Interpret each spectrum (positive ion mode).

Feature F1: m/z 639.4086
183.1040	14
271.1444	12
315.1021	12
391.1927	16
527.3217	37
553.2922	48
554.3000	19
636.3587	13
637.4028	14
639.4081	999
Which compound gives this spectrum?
Best ion formula, uncertain: C33H60NaO10+. This scan alone may not settle the call. It comes off at 372 s.

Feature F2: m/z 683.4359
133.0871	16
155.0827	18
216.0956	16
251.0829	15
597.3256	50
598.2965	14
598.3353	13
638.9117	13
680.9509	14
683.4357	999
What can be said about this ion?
Best ion formula, uncertain: C37H63O11+. This scan alone may not settle the call. It comes off at 371 s.

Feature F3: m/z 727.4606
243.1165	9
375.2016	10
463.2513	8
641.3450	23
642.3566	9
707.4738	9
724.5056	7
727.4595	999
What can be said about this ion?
Best ion formula, uncertain: C39H67O12+. This scan alone may not settle the call. It comes off at 372 s.
